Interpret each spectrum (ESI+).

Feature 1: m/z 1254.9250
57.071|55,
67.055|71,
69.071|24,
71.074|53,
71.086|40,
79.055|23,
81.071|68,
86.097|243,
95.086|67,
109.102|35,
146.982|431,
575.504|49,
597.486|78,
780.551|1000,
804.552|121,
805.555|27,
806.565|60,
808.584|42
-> No confident formula. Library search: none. tR 14.7 min.

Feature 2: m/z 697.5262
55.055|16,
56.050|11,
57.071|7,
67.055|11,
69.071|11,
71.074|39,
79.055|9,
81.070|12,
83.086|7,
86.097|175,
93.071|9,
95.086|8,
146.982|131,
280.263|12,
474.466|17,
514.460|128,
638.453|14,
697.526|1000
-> Likely the lipid SM 32:1;O2 (C37H75N2O6P, [M+Na]+). tR 15.3 min.
Peak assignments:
55.055 C4H7+
56.050 C3H6N+
57.071 C4H9+
67.055 C5H7+
69.071 C5H9+
79.055 C6H7+
81.070 C6H9+
83.086 C6H11+
86.097 C5H12N+
93.071 C7H9+
95.086 C7H11+
146.982 C2H5NaO4P+
280.263 C18H34NO+
514.460 C32H61NNaO2+
638.453 C34H66NNaO6P+ (loss of C3H9N)
697.526 precursor

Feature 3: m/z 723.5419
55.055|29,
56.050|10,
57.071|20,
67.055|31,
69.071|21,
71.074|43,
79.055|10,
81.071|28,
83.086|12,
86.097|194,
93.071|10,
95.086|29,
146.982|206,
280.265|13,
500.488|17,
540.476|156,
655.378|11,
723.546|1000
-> Likely the lipid SM 34:2;O2 (C39H77N2O6P, [M+Na]+). tR 15.4 min.
Peak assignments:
55.055 C4H7+
56.050 C3H6N+
57.071 C4H9+
67.055 C5H7+
69.071 C5H9+
79.055 C6H7+
81.071 C6H9+
83.086 C6H11+
86.097 C5H12N+
93.071 C7H9+
95.086 C7H11+
146.982 C2H5NaO4P+
280.265 C18H34NO+
540.476 C34H63NNaO2+
723.546 precursor

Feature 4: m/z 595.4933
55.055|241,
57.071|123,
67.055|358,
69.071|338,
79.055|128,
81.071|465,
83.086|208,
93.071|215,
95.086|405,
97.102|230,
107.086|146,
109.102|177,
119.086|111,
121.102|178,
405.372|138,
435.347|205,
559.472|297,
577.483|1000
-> Ion formula probably C36H67O6+. tR 15.2 min.
Peak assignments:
55.055 C4H7+
57.071 C4H9+
67.055 C5H7+
69.071 C5H9+
79.055 C6H7+
81.071 C6H9+
83.086 C6H11+
93.071 C7H9+
95.086 C7H11+
97.102 C7H13+
107.086 C8H11+
109.102 C8H13+
119.086 C9H11+
121.102 C9H13+
405.372 C27H49O2+
435.347 C27H47O4+
559.472 C36H63O4+ (loss of 2 H2O)
577.483 C36H65O5+ (loss of H2O)

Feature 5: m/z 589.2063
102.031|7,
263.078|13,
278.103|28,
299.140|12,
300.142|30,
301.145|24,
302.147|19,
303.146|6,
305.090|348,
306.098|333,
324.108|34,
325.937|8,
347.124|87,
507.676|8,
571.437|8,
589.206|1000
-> No confident formula. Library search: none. tR 15.0 min.

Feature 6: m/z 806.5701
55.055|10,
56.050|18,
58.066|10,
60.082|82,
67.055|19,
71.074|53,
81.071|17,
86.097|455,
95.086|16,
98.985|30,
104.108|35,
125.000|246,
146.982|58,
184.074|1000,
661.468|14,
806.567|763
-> Likely the lipid PC 38:6 (C46H80NO8P, [M+H]+). tR 15.6 min.
Peak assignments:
60.082 C3H10N+
86.097 C5H12N+
125.000 C2H6O4P+
184.074 C5H15NO4P+
806.567 precursor

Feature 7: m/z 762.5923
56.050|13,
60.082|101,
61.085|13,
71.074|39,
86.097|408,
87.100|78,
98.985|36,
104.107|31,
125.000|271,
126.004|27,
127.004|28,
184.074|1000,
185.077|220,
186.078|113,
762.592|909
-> Ion formula probably C42H83NO8P+. The selected precursor is its M+2 isotope peak. tR 14.8 min.

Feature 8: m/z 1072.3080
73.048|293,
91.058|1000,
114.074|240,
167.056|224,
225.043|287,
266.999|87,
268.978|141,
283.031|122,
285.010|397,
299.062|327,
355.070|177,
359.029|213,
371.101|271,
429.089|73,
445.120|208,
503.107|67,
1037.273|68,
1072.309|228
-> Likely siloxane background ion. tR 15.2 min.

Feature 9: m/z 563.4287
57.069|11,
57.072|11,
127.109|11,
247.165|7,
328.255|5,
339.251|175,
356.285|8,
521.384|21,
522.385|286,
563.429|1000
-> Ion formula probably C32H60NaO6+. This ion alone may not settle the call. tR 14.9 min.

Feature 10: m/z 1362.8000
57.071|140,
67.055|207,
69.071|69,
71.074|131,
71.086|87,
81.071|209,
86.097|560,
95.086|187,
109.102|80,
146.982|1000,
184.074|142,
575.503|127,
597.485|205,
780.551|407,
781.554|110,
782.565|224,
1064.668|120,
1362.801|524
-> No confident formula. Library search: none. tR 15.0 min.

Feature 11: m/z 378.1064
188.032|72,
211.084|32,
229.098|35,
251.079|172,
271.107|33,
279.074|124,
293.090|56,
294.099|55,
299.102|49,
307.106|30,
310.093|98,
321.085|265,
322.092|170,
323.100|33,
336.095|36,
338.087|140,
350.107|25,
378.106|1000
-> No confident formula. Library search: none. tR 15.0 min.

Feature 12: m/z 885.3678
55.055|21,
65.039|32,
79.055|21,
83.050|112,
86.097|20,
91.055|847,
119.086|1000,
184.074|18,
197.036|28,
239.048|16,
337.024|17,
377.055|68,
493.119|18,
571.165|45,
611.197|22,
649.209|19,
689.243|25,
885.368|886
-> No confident formula. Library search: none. tR 14.7 min.

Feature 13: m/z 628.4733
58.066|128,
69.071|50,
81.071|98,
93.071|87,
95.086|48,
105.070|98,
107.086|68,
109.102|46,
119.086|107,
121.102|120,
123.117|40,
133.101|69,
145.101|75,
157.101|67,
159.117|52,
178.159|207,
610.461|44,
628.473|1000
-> No confident formula. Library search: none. tR 15.3 min.

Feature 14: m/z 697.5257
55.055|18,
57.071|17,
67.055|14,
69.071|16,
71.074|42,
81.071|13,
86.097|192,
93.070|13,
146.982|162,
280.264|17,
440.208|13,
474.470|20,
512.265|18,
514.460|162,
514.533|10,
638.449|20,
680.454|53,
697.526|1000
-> Likely the lipid SM 32:1;O2 (C37H75N2O6P, [M+Na]+). tR 14.9 min.
Peak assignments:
55.055 C4H7+
57.071 C4H9+
67.055 C5H7+
69.071 C5H9+
81.071 C6H9+
86.097 C5H12N+
93.070 C7H9+
146.982 C2H5NaO4P+
280.264 C18H34NO+
474.470 C32H60NO+
514.460 C32H61NNaO2+
514.533 C34H69NNa+
697.526 precursor

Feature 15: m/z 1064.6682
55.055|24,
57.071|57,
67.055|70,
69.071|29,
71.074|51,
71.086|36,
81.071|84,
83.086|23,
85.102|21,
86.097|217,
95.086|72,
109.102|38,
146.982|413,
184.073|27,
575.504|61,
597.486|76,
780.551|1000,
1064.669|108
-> No confident formula. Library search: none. tR 15.0 min.

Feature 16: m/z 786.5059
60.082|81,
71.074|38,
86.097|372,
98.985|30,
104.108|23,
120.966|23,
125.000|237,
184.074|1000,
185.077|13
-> Ion formula probably C43H74NNaO8P+. This ion alone may not settle the call. tR 15.4 min.
Peak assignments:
60.082 C3H10N+
86.097 C5H12N+

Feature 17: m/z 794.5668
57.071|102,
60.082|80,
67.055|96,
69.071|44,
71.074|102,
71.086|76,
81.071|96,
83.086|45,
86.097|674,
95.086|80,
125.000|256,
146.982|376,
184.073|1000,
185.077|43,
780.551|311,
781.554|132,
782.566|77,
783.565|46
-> Ion formula probably C43H82NNaO8P+. tR 14.8 min.
Peak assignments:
57.071 C4H9+
60.082 C3H10N+
67.055 C5H7+
69.071 C5H9+
71.086 C5H11+
81.071 C6H9+
83.086 C6H11+
86.097 C5H12N+
95.086 C7H11+
146.982 C2H5NaO4P+
780.551 C42H80NNaO8P+ (loss of CH2)

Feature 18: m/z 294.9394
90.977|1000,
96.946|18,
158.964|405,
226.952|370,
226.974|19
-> Reads as salt cluster ion (C4O4F6Na3+). tR 15.4 min.

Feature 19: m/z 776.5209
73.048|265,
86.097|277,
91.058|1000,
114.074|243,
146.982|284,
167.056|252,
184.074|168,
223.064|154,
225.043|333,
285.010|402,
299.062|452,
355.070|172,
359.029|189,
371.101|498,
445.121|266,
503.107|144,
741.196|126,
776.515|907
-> No confident formula. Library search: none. tR 15.4 min.

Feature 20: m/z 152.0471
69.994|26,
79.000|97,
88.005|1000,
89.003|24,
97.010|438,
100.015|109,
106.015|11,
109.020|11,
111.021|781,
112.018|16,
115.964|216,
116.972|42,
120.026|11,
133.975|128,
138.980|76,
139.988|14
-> Ion formula probably C4H11NO3P+. This ion alone may not settle the call. Much of the strong signal is not assigned to this ion. tR 15.6 min.

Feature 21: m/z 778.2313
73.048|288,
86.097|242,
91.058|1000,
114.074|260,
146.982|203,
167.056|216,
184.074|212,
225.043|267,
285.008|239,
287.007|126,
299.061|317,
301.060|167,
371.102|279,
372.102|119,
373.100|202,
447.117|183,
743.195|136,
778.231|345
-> Likely siloxane background ion. tR 15.2 min.

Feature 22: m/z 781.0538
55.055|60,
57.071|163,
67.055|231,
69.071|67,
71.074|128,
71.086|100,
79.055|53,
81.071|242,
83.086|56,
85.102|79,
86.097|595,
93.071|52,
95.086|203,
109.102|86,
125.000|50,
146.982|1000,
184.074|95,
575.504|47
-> No confident formula. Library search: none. tR 15.5 min.

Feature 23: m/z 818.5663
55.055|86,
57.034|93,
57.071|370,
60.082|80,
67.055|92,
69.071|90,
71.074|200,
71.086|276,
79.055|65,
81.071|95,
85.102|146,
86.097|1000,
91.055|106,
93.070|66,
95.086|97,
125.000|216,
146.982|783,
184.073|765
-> Ion formula probably C45H82NNaO8P+. tR 14.6 min.
Peak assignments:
55.055 C4H7+
57.034 C3H5O+
57.071 C4H9+
60.082 C3H10N+
67.055 C5H7+
69.071 C5H9+
71.086 C5H11+
79.055 C6H7+
81.071 C6H9+
85.102 C6H13+
86.097 C5H12N+
91.055 C7H7+
93.070 C7H9+
95.086 C7H11+
146.982 C2H5NaO4P+

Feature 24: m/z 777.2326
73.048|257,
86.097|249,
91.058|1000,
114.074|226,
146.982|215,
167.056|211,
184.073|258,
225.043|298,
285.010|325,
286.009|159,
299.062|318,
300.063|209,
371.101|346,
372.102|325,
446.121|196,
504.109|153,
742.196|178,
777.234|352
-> Likely siloxane background ion. tR 15.2 min.

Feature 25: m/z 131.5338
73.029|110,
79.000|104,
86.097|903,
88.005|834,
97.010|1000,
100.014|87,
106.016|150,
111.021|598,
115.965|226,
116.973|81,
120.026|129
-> No confident formula. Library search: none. tR 14.7 min.

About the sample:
Species: Homo sapiens
Study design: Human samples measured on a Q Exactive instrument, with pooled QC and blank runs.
Run details: method: Q Exactive
Title: data grenoble-08-06-2020-blabla
